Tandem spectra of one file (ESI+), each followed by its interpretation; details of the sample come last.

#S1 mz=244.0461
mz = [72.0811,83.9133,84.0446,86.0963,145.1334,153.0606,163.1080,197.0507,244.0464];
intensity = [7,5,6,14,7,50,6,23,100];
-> Ranked ion formulas (unconfirmed): C10H14NO2S2+, score 0.87. The first would be C10H13NO2S2 as [M+H]+. If C10H14NO2S2+: main product ions: 84.0446 C4H6NO+, 72.0811 C4H10N+. tR 0.7 min.

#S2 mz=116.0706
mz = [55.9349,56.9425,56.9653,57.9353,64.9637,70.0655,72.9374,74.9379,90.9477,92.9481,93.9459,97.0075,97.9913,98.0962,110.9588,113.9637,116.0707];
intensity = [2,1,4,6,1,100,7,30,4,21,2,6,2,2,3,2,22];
label = ["","","","","","C4H8N+","","","","","","","","","","","precursor"]
-> [M+H]+ of C5H9NO2; best candidate, uncertain: Proline, O=C(O)C1CCCN1. Class: Carboxylic acids and derivatives. tR 0.7 min.
Candidates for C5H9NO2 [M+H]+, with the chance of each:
  Proline, O=C(O)C1CCCN1 0.66
  none of these 0.34

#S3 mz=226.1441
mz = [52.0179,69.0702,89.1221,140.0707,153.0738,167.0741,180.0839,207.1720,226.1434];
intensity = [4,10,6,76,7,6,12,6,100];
label = ["C3H2N+","C5H9+","","C7H10NO2+","","","","","precursor"]
-> Tentative composition C12H20NO3+. tR 0.7 min.
Candidates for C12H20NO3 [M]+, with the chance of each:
  CCc1c(O)c(O)cc[n+]1C(CO)C(C)C 0.22
  none of these 0.78

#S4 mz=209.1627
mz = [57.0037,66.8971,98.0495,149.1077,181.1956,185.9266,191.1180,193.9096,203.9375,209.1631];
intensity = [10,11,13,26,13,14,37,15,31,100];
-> Ion formula C10H22N2NaO+; adduct and structure open. This ion alone may not settle the call. tR 0.8 min.

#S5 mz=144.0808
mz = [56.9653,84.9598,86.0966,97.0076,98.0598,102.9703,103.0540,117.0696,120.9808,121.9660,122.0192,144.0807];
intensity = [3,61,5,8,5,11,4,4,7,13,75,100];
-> Tentative composition C10H10N+. A better scan would help confirm this. Some main peaks are unassigned, so the spectrum may be mixed. tR 0.8 min.

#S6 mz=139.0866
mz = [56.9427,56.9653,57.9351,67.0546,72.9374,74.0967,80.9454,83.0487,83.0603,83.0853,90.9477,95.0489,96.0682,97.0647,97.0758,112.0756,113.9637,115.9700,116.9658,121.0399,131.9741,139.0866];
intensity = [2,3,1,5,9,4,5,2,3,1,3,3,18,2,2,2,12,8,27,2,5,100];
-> Tentative composition C7H11N2O+. tR 0.8 min.

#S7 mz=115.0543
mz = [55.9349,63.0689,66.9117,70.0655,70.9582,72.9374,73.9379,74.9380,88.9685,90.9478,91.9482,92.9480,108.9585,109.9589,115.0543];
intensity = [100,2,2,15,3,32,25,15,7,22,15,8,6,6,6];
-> Likely inorganic or metal-containing ion. tR 0.8 min.

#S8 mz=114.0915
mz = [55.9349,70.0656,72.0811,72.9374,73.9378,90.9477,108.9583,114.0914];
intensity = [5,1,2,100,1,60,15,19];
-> Tentative composition C6H12NO+. Some main peaks are unassigned, so the spectrum may be mixed. tR 0.8 min.

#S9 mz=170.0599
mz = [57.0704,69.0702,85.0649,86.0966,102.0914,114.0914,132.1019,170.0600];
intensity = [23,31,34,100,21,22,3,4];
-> Ion formula C11H8NO+; adduct and structure open. A better scan would help confirm this. Some main peaks are unassigned, so the spectrum may be mixed. tR 0.9 min.

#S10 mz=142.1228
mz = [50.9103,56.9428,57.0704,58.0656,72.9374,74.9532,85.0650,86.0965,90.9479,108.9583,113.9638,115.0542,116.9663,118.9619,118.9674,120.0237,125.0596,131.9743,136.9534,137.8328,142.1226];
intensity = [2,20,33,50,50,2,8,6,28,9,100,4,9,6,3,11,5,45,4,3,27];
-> Likely formula C8H15NO ([M+H]+, ion C8H16NO+). Some main peaks are unassigned, so the spectrum may be mixed. tR 0.9 min.

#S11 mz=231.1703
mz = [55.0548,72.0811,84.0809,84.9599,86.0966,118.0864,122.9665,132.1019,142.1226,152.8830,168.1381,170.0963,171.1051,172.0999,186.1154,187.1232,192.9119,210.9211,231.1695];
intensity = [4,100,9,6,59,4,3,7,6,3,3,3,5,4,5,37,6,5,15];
label = ["","C4H10N+","C5H10N+","","C5H12N+","","","C6H14NO2+","C8H16NO+","","","","","","","","","","precursor"]
-> Likely formula C11H22N2O3 ([M+H]+, ion C11H23N2O3+). Class: Carboxylic acids and derivatives. tR 0.9 min.
Candidates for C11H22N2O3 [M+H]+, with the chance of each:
  Valylleucine, CC(C)CC(NC(=O)C(N)C(C)C)C(=O)O 0.18
  ValylIsoleucine, CCC(C)C(NC(=O)C(N)C(C)C)C(=O)O 0.08
  none of these 0.74

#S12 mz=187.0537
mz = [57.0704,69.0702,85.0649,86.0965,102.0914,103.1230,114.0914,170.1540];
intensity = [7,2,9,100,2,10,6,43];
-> Fragments with one fitting formula: 85.0649 C5H9O+, 57.0704 C4H9+. tR 0.9 min.

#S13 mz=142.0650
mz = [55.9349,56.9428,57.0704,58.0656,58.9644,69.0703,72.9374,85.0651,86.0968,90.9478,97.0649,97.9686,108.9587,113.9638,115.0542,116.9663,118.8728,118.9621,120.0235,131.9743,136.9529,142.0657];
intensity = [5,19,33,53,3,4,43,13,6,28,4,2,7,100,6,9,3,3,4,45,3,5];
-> Ion formula C10H8N+; adduct and structure open. A better scan would help confirm this. Some main peaks are unassigned, so the spectrum may be mixed. tR 0.9 min.

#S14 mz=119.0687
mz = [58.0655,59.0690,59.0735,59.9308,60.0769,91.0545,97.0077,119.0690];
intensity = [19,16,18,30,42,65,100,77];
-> Tentative composition C8H8N+. What was isolated is the M+1 isotope of that ion. tR 0.9 min.

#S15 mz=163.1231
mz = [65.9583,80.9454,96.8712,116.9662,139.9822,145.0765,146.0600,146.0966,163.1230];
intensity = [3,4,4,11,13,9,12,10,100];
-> Tentative composition C10H15N2+. tR 0.9 min.

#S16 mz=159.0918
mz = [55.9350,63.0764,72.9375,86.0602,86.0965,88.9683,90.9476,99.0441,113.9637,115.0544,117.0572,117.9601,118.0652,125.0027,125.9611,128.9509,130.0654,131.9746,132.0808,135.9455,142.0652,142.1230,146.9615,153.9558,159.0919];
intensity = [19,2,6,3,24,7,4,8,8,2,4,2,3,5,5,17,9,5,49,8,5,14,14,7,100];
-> Ion formula C10H11N2+; adduct and structure open. tR 0.9 min.

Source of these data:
Source given for the study: environmental samples
MS platform: Q Exactive
This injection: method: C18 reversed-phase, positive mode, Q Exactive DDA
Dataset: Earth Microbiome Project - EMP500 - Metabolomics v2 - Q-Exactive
